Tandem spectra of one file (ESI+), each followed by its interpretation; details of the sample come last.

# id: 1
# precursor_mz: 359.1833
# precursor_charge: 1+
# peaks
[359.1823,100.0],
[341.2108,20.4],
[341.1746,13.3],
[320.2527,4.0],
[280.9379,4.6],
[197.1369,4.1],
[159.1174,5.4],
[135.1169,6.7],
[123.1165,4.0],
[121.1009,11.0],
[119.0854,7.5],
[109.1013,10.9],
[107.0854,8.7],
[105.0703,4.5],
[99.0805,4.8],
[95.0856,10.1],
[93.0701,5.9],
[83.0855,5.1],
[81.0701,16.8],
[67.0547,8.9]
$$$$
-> Ion C19H28NaO5+, likely [M+Na]+ of C19H28O5; structure open. Elutes at 5.0 min.
Peak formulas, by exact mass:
- 67.0547 C5H7+
- 81.0701 C6H9+
- 83.0855 C6H11+
- 93.0701 C7H9+
- 95.0856 C7H11+
- 99.0805 C6H11O+
- 105.0703 C8H9+
- 107.0854 C8H11+
- 109.1013 C8H13+
- 119.0854 C9H11+
- 123.1165 C9H15+
- 159.1174 C12H15+
- 359.1823 precursor

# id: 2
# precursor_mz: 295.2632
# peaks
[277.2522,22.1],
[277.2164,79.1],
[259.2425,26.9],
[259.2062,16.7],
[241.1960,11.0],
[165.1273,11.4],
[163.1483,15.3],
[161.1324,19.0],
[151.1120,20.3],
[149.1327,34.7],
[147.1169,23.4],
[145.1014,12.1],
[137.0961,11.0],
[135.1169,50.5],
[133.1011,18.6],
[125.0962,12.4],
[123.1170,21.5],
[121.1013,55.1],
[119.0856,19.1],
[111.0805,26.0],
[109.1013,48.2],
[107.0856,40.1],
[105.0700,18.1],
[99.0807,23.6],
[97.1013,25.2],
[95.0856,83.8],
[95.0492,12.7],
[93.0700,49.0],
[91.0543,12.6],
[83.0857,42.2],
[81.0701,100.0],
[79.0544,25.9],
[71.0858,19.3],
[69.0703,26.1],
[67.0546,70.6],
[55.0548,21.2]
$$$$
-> Tentatively the lipid FA 18:1;O methyl ester (C19H36O3, [M+H-H2O]+). Elutes at 5.0 min.
Peak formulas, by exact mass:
- 55.0548 C4H7+
- 67.0546 C5H7+
- 69.0703 C5H9+
- 71.0858 C5H11+
- 79.0544 C6H7+
- 81.0701 C6H9+
- 83.0857 C6H11+
- 91.0543 C7H7+
- 93.0700 C7H9+
- 95.0492 C6H7O+
- 95.0856 C7H11+
- 97.1013 C7H13+
- 99.0807 C6H11O+
- 105.0700 C8H9+
- 107.0856 C8H11+
- 109.1013 C8H13+
- 111.0805 C7H11O+
- 119.0856 C9H11+
- 123.1170 C9H15+
- 125.0962 C8H13O+
- 137.0961 C9H13O+
- 145.1014 C11H13+
- 147.1169 C11H15+
- 149.1327 C11H17+
- 151.1120 C10H15O+
- 161.1324 C12H17+
- 163.1483 C12H19+
- 165.1273 C11H17O+
- 259.2425 C19H31+
- 277.2522 C19H33O+

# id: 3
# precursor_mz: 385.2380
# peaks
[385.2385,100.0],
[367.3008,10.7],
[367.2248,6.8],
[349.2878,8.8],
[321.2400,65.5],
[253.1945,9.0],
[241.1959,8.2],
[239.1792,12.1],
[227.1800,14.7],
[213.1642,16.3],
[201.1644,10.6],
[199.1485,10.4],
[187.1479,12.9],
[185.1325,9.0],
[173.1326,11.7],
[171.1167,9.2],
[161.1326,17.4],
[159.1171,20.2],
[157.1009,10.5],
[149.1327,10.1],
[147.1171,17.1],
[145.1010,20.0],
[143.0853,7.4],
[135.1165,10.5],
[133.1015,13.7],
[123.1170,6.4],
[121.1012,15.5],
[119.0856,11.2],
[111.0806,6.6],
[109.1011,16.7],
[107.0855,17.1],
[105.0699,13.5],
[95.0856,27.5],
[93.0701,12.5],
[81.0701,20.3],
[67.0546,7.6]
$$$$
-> Best ion formula, uncertain: C24H33O4+. Elutes at 4.9 min.
Peak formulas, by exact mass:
- 67.0546 C5H7+
- 81.0701 C6H9+
- 93.0701 C7H9+
- 95.0856 C7H11+
- 105.0699 C8H9+
- 107.0855 C8H11+
- 109.1011 C8H13+
- 111.0806 C7H11O+
- 119.0856 C9H11+
- 123.1170 C9H15+
- 143.0853 C11H11+
- 145.1010 C11H13+
- 147.1171 C11H15+
- 149.1327 C11H17+
- 157.1009 C12H13+
- 159.1171 C12H15+
- 161.1326 C12H17+
- 171.1167 C13H15+
- 173.1326 C13H17+
- 185.1325 C14H17+
- 187.1479 C14H19+
- 199.1485 C15H19+
- 201.1644 C15H21+
- 213.1642 C16H21+
- 227.1800 C17H23+
- 239.1792 C18H23+
- 241.1959 C18H25+
- 253.1945 C19H25+
- 385.2385 precursor

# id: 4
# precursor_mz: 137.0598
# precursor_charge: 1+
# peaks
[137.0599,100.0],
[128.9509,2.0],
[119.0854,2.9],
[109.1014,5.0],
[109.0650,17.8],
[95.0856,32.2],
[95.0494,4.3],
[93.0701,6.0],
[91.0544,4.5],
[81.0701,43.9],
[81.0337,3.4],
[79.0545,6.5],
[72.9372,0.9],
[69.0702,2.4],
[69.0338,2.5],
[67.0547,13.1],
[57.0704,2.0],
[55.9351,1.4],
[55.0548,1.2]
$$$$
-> Ion C8H9O2+, likely [M+H]+ of C8H8O2; structure open. Elutes at 5.2 min.
Peak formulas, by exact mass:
- 67.0547 C5H7+
- 69.0338 C4H5O+
- 79.0545 C6H7+
- 81.0337 C5H5O+
- 81.0701 C6H9+
- 91.0544 C7H7+
- 93.0701 C7H9+
- 95.0494 C6H7O+
- 109.0650 C7H9O+
- 137.0599 precursor

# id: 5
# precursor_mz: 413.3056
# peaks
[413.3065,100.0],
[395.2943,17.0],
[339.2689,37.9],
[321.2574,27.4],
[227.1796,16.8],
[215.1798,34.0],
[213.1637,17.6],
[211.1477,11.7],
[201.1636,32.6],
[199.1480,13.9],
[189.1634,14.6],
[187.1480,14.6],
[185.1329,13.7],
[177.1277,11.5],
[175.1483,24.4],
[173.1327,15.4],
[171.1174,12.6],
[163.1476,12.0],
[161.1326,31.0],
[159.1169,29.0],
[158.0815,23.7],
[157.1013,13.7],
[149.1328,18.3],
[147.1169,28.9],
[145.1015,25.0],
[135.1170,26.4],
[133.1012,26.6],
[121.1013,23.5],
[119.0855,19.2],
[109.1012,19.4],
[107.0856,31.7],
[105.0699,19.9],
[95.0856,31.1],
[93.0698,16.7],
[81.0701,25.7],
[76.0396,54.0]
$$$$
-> Best ion formula, uncertain: C27H41O3+. Elutes at 5.0 min.
Peak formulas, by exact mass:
- 81.0701 C6H9+
- 93.0698 C7H9+
- 95.0856 C7H11+
- 105.0699 C8H9+
- 107.0856 C8H11+
- 109.1012 C8H13+
- 119.0855 C9H11+
- 145.1015 C11H13+
- 147.1169 C11H15+
- 149.1328 C11H17+
- 157.1013 C12H13+
- 159.1169 C12H15+
- 161.1326 C12H17+
- 163.1476 C12H19+
- 171.1174 C13H15+
- 173.1327 C13H17+
- 175.1483 C13H19+
- 177.1277 C12H17O+
- 185.1329 C14H17+
- 187.1480 C14H19+
- 189.1634 C14H21+
- 199.1480 C15H19+
- 201.1636 C15H21+
- 211.1477 C16H19+
- 213.1637 C16H21+
- 215.1798 C16H23+
- 227.1796 C17H23+
- 321.2574 C24H33+
- 339.2689 C24H35O+
- 395.2943 C27H39O2+
- 413.3065 precursor
Ranked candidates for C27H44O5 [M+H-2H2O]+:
- CC(CCC(=O)OCC(O)CO)C1CCC2C3CC=C4CC(O)CCC4(C)C3CCC12C (in silico), p=0.10
- COC(=O)COC(=O)CCC(C)C1CCC2C3CCC4CC(O)CCC4(C)C3CCC12C, p=0.04
- other, p=0.86

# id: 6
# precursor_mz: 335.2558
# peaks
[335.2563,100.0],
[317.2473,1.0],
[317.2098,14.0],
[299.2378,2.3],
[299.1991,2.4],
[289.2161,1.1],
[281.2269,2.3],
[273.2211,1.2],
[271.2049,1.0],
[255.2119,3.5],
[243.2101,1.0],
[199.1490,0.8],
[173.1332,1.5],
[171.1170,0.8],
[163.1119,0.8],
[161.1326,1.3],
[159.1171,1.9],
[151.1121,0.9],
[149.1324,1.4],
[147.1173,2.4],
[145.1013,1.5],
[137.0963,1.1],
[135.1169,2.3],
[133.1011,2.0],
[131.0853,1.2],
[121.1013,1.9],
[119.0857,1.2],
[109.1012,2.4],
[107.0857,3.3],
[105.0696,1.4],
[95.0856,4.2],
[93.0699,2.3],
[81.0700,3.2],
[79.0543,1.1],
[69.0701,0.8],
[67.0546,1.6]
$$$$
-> Low-mass fragments fit 131.0853 C10H11+, 119.0857 C9H11+, 109.1012 C8H13+, 107.0857 C8H11+, 105.0696 C8H9+, 95.0856 C7H11+, 93.0699 C7H9+, 81.0700 C6H9+, 79.0543 C6H7+, 69.0701 C5H9+, 67.0546 C5H7+. Elutes at 5.0 min.

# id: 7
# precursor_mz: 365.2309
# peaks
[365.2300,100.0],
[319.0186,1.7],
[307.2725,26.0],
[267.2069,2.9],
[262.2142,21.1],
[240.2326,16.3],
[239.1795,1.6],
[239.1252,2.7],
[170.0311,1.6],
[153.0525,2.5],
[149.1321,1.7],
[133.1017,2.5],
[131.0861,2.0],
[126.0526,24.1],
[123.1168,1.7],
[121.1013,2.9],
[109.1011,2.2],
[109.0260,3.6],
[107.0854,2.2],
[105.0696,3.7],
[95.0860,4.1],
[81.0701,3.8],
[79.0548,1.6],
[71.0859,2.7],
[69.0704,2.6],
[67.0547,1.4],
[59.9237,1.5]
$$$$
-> Low-mass fragments fit 149.1321 C11H17+, 131.0861 C10H11+, 123.1168 C9H15+, 109.1011 C8H13+, 107.0854 C8H11+, 105.0696 C8H9+, 95.0860 C7H11+, 81.0701 C6H9+, 71.0859 C5H11+, 69.0704 C5H9+, 67.0547 C5H7+. Elutes at 5.0 min.

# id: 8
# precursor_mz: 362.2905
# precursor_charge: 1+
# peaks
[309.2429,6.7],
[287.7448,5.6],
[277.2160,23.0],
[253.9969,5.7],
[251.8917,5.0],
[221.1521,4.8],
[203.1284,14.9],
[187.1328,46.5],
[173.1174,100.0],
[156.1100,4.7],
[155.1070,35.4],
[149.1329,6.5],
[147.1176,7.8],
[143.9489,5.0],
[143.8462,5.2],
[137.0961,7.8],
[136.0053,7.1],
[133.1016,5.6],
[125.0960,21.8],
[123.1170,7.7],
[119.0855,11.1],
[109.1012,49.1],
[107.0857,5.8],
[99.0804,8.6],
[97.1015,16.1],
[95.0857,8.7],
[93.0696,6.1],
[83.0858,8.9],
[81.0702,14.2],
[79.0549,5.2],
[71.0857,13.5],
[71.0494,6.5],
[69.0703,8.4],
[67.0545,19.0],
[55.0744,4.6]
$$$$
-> Ion C19H40NO5+, likely [M+NH4]+ of C19H36O5; structure open. Class: Fatty Acyls. Elutes at 5.1 min.
Peak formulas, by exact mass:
- 67.0545 C5H7+
- 69.0703 C5H9+
- 71.0494 C4H7O+
- 71.0857 C5H11+
- 79.0549 C6H7+
- 81.0702 C6H9+
- 83.0858 C6H11+
- 93.0696 C7H9+
- 95.0857 C7H11+
- 97.1015 C7H13+
- 99.0804 C6H11O+
- 107.0857 C8H11+
- 109.1012 C8H13+
- 119.0855 C9H11+
- 123.1170 C9H15+
- 125.0960 C8H13O+
- 137.0961 C9H13O+
- 147.1176 C11H15+
- 149.1329 C11H17+
- 155.1070 C9H15O2+
- 173.1174 C9H17O3+
- 187.1328 C10H19O3+
- 203.1284 C10H19O4+
- 277.2160 C18H29O2+
- 309.2429 C19H33O3+

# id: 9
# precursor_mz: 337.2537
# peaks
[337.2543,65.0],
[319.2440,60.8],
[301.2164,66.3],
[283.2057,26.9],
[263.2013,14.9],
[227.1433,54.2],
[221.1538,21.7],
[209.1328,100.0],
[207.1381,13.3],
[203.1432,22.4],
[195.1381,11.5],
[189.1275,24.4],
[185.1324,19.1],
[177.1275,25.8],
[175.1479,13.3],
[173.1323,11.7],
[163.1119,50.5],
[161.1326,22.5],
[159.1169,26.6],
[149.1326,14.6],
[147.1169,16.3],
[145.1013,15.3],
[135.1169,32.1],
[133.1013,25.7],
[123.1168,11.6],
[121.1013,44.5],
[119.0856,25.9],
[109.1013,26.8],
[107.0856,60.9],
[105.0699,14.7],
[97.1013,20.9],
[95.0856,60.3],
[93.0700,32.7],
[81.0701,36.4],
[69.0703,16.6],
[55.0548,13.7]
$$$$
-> Best ion formula, uncertain: C24H33O+. This scan alone may not settle the call. Elutes at 5.0 min.
Peak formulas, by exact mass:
- 55.0548 C4H7+
- 69.0703 C5H9+
- 81.0701 C6H9+
- 93.0700 C7H9+
- 95.0856 C7H11+
- 97.1013 C7H13+
- 105.0699 C8H9+
- 107.0856 C8H11+
- 109.1013 C8H13+
- 119.0856 C9H11+
- 123.1168 C9H15+
- 145.1013 C11H13+
- 147.1169 C11H15+
- 149.1326 C11H17+
- 159.1169 C12H15+
- 161.1326 C12H17+
- 163.1119 C11H15O+
- 173.1323 C13H17+
- 175.1479 C13H19+
- 177.1275 C12H17O+
- 185.1324 C14H17+
- 189.1275 C13H17O+
- 203.1432 C14H19O+
- 209.1328 C16H17+
- 227.1433 C16H19O+
- 283.2057 C20H27O+
- 337.2543 precursor

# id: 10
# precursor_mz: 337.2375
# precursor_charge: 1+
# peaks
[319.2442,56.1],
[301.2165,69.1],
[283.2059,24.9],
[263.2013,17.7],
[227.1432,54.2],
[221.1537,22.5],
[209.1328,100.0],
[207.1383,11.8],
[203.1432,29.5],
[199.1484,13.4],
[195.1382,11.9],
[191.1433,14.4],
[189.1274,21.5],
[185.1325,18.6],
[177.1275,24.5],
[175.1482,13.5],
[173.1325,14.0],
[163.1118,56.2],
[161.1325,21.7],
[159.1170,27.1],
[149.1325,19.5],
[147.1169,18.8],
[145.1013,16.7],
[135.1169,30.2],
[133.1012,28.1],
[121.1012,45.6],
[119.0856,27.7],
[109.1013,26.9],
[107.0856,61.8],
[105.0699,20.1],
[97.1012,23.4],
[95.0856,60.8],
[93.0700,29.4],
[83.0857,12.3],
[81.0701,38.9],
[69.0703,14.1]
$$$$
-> Best ion formula, uncertain: C20H33O4+. Elutes at 5.0 min.
Peak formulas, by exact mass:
- 69.0703 C5H9+
- 81.0701 C6H9+
- 83.0857 C6H11+
- 93.0700 C7H9+
- 95.0856 C7H11+
- 97.1012 C7H13+
- 105.0699 C8H9+
- 107.0856 C8H11+
- 109.1013 C8H13+
- 119.0856 C9H11+
- 145.1013 C11H13+
- 147.1169 C11H15+
- 149.1325 C11H17+
- 159.1170 C12H15+
- 161.1325 C12H17+
- 163.1118 C11H15O+
- 173.1325 C13H17+
- 175.1482 C13H19+
- 177.1275 C12H17O+
- 185.1325 C14H17+
- 189.1274 C13H17O+
- 191.1433 C13H19O+
- 195.1382 C12H19O2+
- 203.1432 C14H19O+
- 207.1383 C13H19O2+
- 221.1537 C14H21O2+
- 263.2013 C17H27O2+
- 283.2059 C20H27O+
- 301.2165 C20H29O2+

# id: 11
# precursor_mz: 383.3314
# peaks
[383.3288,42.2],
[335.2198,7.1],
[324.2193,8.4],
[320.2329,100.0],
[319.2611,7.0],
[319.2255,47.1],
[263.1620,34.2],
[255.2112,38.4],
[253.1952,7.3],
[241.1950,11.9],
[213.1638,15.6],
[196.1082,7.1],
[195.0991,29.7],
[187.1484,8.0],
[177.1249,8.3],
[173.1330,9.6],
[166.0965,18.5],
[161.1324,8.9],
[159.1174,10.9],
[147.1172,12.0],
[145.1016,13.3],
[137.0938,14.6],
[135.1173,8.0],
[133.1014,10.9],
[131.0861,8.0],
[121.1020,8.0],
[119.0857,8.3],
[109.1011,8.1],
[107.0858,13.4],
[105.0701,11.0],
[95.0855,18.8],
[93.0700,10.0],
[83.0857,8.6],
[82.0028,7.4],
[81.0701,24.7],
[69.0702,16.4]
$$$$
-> The ion is C27H43O+. This scan alone may not settle the call. Elutes at 4.9 min.

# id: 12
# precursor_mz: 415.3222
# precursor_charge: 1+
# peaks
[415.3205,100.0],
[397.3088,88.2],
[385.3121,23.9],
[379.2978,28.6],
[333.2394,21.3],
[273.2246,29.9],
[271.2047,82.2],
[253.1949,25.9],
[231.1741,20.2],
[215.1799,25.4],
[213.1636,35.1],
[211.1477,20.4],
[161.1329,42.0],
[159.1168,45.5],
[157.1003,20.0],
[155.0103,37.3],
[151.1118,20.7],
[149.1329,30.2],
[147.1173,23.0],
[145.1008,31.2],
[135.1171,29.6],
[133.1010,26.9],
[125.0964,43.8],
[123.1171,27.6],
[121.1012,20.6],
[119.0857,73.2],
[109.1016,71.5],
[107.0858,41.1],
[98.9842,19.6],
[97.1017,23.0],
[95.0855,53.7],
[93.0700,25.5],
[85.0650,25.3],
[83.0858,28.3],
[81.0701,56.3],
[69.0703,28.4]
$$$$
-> Ion C27H43O3+, likely [M+H]+ of C27H42O3; structure open. This scan alone may not settle the call. Elutes at 5.2 min.
Peak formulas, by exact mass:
- 69.0703 C5H9+
- 81.0701 C6H9+
- 83.0858 C6H11+
- 85.0650 C5H9O+
- 93.0700 C7H9+
- 95.0855 C7H11+
- 97.1017 C7H13+
- 107.0858 C8H11+
- 109.1016 C8H13+
- 119.0857 C9H11+
- 123.1171 C9H15+
- 125.0964 C8H13O+
- 145.1008 C11H13+
- 147.1173 C11H15+
- 149.1329 C11H17+
- 151.1118 C10H15O+
- 157.1003 C12H13+
- 159.1168 C12H15+
- 161.1329 C12H17+
- 211.1477 C16H19+
- 213.1636 C16H21+
- 215.1799 C16H23+
- 231.1741 C16H23O+
- 253.1949 C19H25+
- 415.3205 precursor
Ranked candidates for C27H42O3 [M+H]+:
- Smilagenone, CC1CCC2(OC1)OC1CC3C4CCC5CC(=O)CCC5(C)C4CCC3(C)C1C2C, p=0.25
- CC1CCC2(OC1)OC1C(=O)C3C4CCC5CCCCC5(C)C4CCC3(C)C1C2C, p=0.05
- CC1CCC2(OC1)OC1CC3C4CC(O)C5CC=CCC5(C)C4CCC3(C)C1C2C, p=0.04
- CC1CCC2(OC1)OC1CC3C4CCC5CCCCC5(C)C4C(=O)CC3(C)C1C2C, p=0.03
- other, p=0.63

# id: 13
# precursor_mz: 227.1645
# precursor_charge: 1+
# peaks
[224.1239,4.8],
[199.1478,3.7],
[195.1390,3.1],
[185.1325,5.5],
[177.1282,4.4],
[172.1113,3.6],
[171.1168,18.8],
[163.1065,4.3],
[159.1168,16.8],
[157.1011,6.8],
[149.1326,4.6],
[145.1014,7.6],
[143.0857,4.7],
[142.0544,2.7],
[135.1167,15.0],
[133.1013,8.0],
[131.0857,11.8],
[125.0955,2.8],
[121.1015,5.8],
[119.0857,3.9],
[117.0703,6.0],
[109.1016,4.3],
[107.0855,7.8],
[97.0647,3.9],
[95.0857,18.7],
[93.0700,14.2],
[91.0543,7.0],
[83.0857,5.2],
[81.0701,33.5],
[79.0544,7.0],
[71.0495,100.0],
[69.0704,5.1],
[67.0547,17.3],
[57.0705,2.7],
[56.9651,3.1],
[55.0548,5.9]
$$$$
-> Tentatively the lipid FA 12:2;O methyl ester (C13H22O3, [M+H]+). Elutes at 5.0 min.
Peak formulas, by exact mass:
- 55.0548 C4H7+
- 67.0547 C5H7+
- 69.0704 C5H9+
- 71.0495 C4H7O+
- 79.0544 C6H7+
- 81.0701 C6H9+
- 83.0857 C6H11+
- 91.0543 C7H7+
- 93.0700 C7H9+
- 95.0857 C7H11+
- 107.0855 C8H11+
- 109.1016 C8H13+
- 117.0703 C9H9+
- 131.0857 C10H11+
- 143.0857 C11H11+
- 145.1014 C11H13+
- 149.1326 C11H17+
- 157.1011 C12H13+
- 159.1168 C12H15+
- 177.1282 C12H17O+

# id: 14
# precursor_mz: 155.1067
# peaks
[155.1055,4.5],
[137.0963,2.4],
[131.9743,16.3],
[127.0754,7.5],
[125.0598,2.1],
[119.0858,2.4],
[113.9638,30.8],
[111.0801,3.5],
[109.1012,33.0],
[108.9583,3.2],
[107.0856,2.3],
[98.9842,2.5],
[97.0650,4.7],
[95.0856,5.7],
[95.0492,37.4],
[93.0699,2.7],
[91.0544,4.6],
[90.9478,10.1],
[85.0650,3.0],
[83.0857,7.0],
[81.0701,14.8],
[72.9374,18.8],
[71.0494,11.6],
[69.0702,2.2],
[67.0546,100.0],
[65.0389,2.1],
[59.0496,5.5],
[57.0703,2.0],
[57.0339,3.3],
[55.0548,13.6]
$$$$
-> Ion C9H15O2+, likely [M+H]+ of C9H14O2; structure open. Elutes at 5.1 min.
Peak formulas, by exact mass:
- 55.0548 C4H7+
- 59.0496 C3H7O+
- 67.0546 C5H7+
- 71.0494 C4H7O+
- 81.0701 C6H9+
- 83.0857 C6H11+
- 91.0544 C7H7+
- 95.0492 C6H7O+
- 95.0856 C7H11+
- 97.0650 C6H9O+
- 109.1012 C8H13+
- 127.0754 C7H11O2+
- 155.1055 precursor

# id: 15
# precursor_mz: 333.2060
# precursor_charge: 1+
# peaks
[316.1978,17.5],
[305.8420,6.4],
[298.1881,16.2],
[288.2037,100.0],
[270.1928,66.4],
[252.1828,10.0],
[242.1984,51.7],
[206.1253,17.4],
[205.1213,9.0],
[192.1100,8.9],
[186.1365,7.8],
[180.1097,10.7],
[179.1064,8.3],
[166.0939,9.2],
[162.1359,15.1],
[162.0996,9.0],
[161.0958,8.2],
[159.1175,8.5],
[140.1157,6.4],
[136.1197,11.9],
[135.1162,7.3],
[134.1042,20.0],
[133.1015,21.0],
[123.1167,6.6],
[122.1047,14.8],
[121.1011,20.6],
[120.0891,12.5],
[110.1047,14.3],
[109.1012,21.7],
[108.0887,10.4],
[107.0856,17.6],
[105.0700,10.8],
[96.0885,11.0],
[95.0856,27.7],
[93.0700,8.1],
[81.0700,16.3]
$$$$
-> Ion C20H29O4+, likely [M+H]+ of C20H28O4; structure open. Much of the strong signal is not assigned to this ion. Elutes at 5.1 min.

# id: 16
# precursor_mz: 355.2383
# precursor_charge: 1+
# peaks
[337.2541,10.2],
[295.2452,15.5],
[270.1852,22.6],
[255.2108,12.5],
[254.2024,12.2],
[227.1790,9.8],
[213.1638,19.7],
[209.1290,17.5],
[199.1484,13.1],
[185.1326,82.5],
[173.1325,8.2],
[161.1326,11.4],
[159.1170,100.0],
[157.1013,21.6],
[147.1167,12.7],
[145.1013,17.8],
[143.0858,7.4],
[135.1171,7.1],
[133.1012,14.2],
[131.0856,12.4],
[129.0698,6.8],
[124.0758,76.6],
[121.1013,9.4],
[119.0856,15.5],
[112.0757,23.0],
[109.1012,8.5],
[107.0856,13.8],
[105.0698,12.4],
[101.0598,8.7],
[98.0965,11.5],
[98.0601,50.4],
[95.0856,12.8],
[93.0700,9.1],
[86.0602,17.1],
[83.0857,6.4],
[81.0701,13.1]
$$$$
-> Best ion formula, uncertain: C22H31N2O2+. This scan alone may not settle the call. Elutes at 4.9 min.
Peak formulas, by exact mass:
- 81.0701 C6H9+
- 83.0857 C6H11+
- 86.0602 C4H8NO+
- 93.0700 C7H9+
- 95.0856 C7H11+
- 98.0601 C5H8NO+
- 98.0965 C6H12N+
- 101.0598 C5H9O2+
- 105.0698 C8H9+
- 107.0856 C8H11+
- 109.1012 C8H13+
- 112.0757 C6H10NO+
- 119.0856 C9H11+
- 124.0758 C7H10NO+
- 129.0698 C10H9+
- 131.0856 C10H11+
- 143.0858 C11H11+
- 145.1013 C11H13+
- 147.1167 C11H15+
- 157.1013 C12H13+
- 159.1170 C12H15+
- 161.1326 C12H17+
- 173.1325 C13H17+
- 185.1326 C14H17+
- 199.1484 C15H19+
- 209.1290 C11H17N2O2+
- 213.1638 C16H21+
- 227.1790 C17H23+
- 254.2024 C19H26+•
- 255.2108 C19H27+
- 270.1852 C18H24NO+

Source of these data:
Source given for the study: environmental samples
Mass spectrometer: Q Exactive
Study design: Environmental samples from many habitats (soil, sediment, water, plants, animals) contributed to the Earth Microbiome Project were profiled by untargeted LC-MS/MS. The design is a cross-habitat survey without a single intervention; blanks and QC mixes are included.
Run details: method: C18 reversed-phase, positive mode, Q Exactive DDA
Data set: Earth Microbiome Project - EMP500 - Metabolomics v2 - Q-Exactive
